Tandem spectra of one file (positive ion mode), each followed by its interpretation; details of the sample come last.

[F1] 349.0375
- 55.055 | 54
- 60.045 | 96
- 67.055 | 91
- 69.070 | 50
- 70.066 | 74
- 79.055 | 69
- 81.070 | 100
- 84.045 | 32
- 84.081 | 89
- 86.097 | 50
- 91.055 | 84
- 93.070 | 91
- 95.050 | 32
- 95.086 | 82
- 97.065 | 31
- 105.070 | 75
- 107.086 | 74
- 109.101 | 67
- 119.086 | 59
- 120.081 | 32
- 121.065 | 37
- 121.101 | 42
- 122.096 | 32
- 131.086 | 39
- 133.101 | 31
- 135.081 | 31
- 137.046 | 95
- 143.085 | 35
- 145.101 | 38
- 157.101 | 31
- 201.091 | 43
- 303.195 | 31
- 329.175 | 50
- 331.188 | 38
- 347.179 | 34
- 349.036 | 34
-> [M+K]+ of C12H14N4O4S, probably Sulfadimethoxine, COc1cc(NS(=O)(=O)c2ccc(N)cc2)nc(OC)n1. This scan alone may not settle the call. Observed at 2.5 min.
Chance of each structure for C12H14N4O4S [M+K]+: Sulfadimethoxine, COc1cc(NS(=O)(=O)c2ccc(N)cc2)nc(OC)n1 (0.73); not listed (0.27)
Peak formulas, by exact mass: 55.055 C4H7+; 60.045 C2H6NO+; 67.055 C5H7+; 69.070 C5H9+; 70.066 C4H8N+; 79.055 C6H7+; 81.070 C6H9+; 84.045 C4H6NO+; 84.081 C5H10N+; 91.055 C7H7+; 93.070 C7H9+; 95.050 C6H7O+; 95.086 C7H11+; 97.065 C6H9O+; 105.070 C8H9+; 107.086 C8H11+; 109.101 C8H13+; 119.086 C9H11+; 120.081 C8H10N+; 121.065 C8H9O+; 121.101 C9H13+; 122.096 C8H12N+; 131.086 C10H11+; 133.101 C10H13+; 135.081 C9H11O+; 137.046 C5H5N4O+; 201.091 C11H11N3O+•; 349.036 precursor

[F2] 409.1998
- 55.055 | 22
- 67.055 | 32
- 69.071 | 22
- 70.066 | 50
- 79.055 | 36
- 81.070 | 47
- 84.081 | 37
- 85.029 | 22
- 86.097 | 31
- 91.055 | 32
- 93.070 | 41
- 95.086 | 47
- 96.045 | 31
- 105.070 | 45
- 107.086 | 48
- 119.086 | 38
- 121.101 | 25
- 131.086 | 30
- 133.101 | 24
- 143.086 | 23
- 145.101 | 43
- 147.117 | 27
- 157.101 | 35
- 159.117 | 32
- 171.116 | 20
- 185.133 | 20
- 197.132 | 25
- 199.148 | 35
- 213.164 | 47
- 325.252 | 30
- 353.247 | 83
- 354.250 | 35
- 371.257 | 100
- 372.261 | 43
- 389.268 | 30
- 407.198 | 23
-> By mass alone: 159.117 C12H15+, 157.101 C12H13+, 147.117 C11H15+, 145.101 C11H13+, 143.086 C11H11+, 133.101 C10H13+, 131.086 C10H11+, 121.101 C9H13+, 119.086 C9H11+, 107.086 C8H11+, 105.070 C8H9+, 96.045 C5H6NO+, 95.086 C7H11+, 93.070 C7H9+, 91.055 C7H7+, 86.097 C5H12N+, 85.029 C4H5O2+, 84.081 C5H10N+, 81.070 C6H9+, 79.055 C6H7+, 70.066 C4H8N+, 69.071 C5H9+, 67.055 C5H7+, 55.055 C4H7+. Possible markers: 91.055 (benzyl or tropylium), 86.097 (leucine or isoleucine immonium), 84.081 (lysine or pipecolate immonium). Observed at 2.5 min.

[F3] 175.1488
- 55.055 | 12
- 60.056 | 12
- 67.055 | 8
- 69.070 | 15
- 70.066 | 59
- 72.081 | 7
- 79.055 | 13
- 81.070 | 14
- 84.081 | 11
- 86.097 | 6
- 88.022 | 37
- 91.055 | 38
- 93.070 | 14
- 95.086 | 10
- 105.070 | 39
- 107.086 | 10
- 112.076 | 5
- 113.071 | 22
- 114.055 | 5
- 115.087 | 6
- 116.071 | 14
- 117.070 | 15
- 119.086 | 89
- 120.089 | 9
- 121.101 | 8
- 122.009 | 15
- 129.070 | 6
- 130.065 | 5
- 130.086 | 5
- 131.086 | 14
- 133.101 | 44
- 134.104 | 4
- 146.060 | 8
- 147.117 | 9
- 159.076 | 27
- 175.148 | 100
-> Precursor loses C2H4 to 147.117, C3H6 to 133.101, C4H8 to 119.086, C5H8 to 107.086. By mass alone: 147.117 C11H15+, 133.101 C10H13+, 131.086 C10H11+, 121.101 C9H13+, 119.086 C9H11+, 117.070 C9H9+, 107.086 C8H11+, 105.070 C8H9+, 95.086 C7H11+, 93.070 C7H9+, 91.055 C7H7+, 81.070 C6H9+, 79.055 C6H7+, 69.070 C5H9+, 67.055 C5H7+, 55.055 C4H7+. Possible markers: 91.055 (benzyl or tropylium). Observed at 2.5 min.

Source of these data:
Sample origin: Mus musculus
Instrument: Q Exactive Plus
Study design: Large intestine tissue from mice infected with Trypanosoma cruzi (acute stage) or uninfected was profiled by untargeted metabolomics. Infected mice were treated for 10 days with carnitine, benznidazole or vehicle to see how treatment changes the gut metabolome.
Material: large intestine tissue
Treatment: carnitine
Health: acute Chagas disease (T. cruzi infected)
Intestine segment position: A
Time: 10 days of treatment
Data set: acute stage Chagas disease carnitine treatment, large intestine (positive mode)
